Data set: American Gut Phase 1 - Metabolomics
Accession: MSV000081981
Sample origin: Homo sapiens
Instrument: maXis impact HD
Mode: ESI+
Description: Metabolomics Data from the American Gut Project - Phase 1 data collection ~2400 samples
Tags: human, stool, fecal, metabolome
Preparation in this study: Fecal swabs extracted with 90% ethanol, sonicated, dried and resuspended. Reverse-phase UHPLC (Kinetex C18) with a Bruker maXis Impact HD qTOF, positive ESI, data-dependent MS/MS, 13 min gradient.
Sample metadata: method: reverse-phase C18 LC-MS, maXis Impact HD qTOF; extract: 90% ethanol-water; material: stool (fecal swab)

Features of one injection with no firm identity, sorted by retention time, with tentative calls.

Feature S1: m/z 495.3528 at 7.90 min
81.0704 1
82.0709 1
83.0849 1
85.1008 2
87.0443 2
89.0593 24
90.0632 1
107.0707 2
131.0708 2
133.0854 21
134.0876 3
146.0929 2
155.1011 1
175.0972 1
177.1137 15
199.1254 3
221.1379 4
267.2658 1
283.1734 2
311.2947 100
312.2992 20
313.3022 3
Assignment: Best ion formula, uncertain: C24H52N2O6P+. This scan alone may not settle the call. (p = 0.70)

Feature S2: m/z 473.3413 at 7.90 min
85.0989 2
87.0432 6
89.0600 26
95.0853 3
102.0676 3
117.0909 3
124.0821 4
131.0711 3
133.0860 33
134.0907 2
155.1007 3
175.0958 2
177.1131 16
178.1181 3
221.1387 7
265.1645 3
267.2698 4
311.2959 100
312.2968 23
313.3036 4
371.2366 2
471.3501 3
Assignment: Best ion formula, uncertain: C31H46NaO2+. This scan alone may not settle the call.

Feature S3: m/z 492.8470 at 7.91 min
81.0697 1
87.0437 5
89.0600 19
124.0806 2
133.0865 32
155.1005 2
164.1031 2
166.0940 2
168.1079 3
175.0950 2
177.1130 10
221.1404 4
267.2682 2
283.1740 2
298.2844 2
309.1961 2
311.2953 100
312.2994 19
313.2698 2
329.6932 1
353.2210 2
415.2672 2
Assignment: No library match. No formula scored well. Low-mass fragments fit 89.0600 C4H9O2+.

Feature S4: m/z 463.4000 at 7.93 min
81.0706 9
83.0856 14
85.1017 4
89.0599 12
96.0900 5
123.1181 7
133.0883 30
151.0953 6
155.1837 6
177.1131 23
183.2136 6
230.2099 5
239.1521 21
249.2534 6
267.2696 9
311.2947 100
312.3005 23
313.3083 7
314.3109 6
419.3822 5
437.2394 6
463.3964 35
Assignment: Peaks explained: 313.3083 C20H41O2+, 151.0953 C6H15O4+, 83.0856 C6H11+, 81.0706 C6H9+. Ion C26H55O6+, likely [M+H]+ of C26H54O6; structure open. Some main peaks are unassigned, so the spectrum may be mixed.

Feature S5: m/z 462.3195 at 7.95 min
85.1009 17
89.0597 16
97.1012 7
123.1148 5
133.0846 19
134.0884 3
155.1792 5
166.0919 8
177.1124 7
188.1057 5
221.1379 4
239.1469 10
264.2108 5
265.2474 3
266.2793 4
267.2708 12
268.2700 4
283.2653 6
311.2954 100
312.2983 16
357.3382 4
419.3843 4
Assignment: Best ion formula, uncertain: C27H44NO5+. This scan alone may not settle the call. (p = 0.81).
Chance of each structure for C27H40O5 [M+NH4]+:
- Nummularogenin, CC1CCC2(OC1)OC1CC3C4CCC5CC(O)C(=O)CC5(C)C4CC(=O)C3(C)C1C2C, p=7%
- CC1CCC2(OC1)OC1CC3C4CCC5CC(O)CCC5(C)C4C(=O)C(=O)C3(C)C1C2C, p=6%
- Kammogenin, CC1CCC2(OC1)OC1CC3C4CC=C5CC(O)C(O)CC5(C)C4CC(=O)C3(C)C1C2C, p=5%
- CC1COC2(OC3CC4C5CCC6CC(O)CCC6(C)C5CC(=O)C4(C)C3C2C)C(=O)C1, p=3%
- something else, p=79%

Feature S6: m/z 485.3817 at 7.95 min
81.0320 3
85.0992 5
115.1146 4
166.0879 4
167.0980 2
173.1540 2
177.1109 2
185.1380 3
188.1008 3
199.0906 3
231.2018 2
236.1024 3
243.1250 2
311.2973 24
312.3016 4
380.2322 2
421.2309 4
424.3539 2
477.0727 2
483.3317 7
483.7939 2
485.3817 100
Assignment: Best ion formula, uncertain: C28H53O6+. This scan alone may not settle the call.

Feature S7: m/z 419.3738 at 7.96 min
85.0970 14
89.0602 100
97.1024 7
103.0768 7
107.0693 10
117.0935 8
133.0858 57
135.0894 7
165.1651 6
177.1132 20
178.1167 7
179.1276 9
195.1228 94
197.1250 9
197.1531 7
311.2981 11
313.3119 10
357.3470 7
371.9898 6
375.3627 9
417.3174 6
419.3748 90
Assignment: Tentatively 2-[2-[2-(2-hexadecoxyethoxy)ethoxy]ethoxy]ethanol, CCCCCCCCCCCCCCCCOCCOCCOCCOCCO or a related isomer (C24H50O5, [M+H]+). This scan alone may not settle the call. (p = 0.62).
Chance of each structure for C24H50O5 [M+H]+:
- 2-[2-[2-(2-hexadecoxyethoxy)ethoxy]ethoxy]ethanol, CCCCCCCCCCCCCCCCOCCOCCOCCOCCO, p=62%
- something else, p=38%

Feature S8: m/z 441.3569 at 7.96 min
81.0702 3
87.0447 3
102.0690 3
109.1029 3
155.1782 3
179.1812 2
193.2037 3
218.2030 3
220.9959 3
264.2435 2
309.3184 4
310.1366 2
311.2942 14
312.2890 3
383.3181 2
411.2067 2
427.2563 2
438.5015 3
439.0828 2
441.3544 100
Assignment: Best ion formula, uncertain: C26H49O5+. This scan alone may not settle the call.

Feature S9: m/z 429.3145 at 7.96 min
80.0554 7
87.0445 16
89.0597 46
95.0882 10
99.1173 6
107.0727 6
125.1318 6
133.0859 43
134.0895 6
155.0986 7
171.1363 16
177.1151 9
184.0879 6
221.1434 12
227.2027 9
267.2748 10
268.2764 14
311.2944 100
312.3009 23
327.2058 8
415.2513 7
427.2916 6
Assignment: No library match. No formula scored well. Low-mass fragments fit 125.1318 C9H17+, 99.1173 C7H15+, 89.0597 C4H9O2+, 87.0445 C4H7O2+.

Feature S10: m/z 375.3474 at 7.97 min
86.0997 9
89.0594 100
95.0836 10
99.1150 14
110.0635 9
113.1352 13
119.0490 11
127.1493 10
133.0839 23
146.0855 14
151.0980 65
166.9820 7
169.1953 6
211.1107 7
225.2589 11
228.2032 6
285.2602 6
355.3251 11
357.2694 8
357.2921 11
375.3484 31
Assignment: The ion is C22H47O4+. This scan alone may not settle the call.

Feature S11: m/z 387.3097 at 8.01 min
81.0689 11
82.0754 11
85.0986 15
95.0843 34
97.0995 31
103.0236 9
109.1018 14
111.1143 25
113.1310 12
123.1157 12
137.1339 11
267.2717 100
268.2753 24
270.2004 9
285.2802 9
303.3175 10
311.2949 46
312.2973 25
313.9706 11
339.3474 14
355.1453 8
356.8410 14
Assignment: Best ion formula, uncertain: C22H43O5+. This scan alone may not settle the call. Some main peaks are unassigned, so the spectrum may be mixed.

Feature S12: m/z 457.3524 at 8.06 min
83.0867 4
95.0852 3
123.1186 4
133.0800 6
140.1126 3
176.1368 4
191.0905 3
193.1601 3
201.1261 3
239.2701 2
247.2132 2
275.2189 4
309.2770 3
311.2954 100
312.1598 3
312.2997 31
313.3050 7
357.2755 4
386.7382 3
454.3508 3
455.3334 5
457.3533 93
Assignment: Best ion formula, uncertain: C26H49O6+. (p = 0.61).
Chance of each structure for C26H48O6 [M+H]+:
- 6-(2-octadecanoyloxyethoxy)-6-oxohexanoic acid, CCCCCCCCCCCCCCCCCC(=O)OCCOC(=O)CCCCC(=O)O, p=46%
- something else, p=54%

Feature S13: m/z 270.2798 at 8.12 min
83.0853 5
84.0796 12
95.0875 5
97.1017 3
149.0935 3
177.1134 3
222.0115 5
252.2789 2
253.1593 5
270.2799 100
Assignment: Peaks explained: 97.1017 C7H13+, 83.0853 C6H11+. Best ion formula, uncertain: C17H36NO+.

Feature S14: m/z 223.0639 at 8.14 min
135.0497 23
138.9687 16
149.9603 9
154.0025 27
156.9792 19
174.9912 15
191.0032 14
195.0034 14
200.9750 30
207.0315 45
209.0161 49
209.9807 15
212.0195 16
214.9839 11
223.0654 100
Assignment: Likely siloxane background ion. This scan alone may not settle the call. (p = 0.93)

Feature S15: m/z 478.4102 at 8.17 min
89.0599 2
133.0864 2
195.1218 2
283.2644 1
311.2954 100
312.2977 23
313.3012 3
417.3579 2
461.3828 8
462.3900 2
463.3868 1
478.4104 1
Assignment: The ion is C26H56NO6+. Some main peaks are unassigned, so the spectrum may be mixed.

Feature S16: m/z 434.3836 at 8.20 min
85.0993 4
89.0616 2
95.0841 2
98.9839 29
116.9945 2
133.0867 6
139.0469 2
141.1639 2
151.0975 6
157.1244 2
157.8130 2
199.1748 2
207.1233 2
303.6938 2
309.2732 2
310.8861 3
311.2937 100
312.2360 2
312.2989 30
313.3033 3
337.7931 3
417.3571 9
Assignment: The ion is C24H52NO5+. Some main peaks are unassigned, so the spectrum may be mixed.

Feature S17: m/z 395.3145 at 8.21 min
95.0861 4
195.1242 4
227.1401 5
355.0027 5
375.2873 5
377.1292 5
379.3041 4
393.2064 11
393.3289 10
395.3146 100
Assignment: Best ion formula, uncertain: C24H43O4+. This scan alone may not settle the call.

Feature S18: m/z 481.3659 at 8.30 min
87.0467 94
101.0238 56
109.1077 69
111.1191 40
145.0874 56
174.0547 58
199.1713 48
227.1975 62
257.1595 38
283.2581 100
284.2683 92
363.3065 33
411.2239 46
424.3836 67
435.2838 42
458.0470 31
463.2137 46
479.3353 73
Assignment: Best ion formula, uncertain: C30H50NaO3+. This ion alone may not settle the call.

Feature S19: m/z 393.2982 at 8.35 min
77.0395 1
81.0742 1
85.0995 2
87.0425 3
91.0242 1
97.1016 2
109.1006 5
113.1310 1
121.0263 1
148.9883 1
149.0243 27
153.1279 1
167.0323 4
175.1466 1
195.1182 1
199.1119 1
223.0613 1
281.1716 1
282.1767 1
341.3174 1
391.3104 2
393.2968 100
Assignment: Best ion formula, uncertain: C24H41O4+. This scan alone may not settle the call.

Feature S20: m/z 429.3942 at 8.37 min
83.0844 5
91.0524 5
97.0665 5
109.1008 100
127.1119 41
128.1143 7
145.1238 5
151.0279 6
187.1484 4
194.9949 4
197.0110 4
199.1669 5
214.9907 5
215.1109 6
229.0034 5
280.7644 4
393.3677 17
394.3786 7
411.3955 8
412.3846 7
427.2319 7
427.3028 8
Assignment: The ion is C26H53O4+. This scan alone may not settle the call. (p = 0.91)

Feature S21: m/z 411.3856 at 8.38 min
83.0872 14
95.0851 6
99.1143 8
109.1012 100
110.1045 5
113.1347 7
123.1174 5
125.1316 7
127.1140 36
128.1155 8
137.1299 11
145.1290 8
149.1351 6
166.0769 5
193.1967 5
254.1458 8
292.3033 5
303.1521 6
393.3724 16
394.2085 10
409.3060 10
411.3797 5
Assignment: The ion is C26H51O3+. This scan alone may not settle the call. (p = 0.93).
Chance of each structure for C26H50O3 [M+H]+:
- 4-(oxolan-2-yl)butan-2-yl octadecanoate, CCCCCCCCCCCCCCCCCC(=O)OC(C)CCC1CCCO1, p=15%
- 6-(oxiran-2-yl)hexyl octadecanoate, CCCCCCCCCCCCCCCCCC(=O)OCCCCCCC1CO1, p=6%
- octyl (Z,12R)-12-hydroxyoctadec-9-enoate, CCCCCCCCOC(=O)CCCCCCCC=CCC(O)CCCCCC, p=3%
- something else, p=76%

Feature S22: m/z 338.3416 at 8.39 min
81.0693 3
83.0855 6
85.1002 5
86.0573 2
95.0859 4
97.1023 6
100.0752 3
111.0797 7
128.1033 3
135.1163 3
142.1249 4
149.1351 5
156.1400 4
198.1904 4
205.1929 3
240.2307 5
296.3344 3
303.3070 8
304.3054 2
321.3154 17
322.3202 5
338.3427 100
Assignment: Fragments: 321.3154 C22H41O+, 111.0797 C7H11O+, 83.0855 C6H11+. Likely the lipid FA 22:1 amide (C22H43NO, [M+H]+).
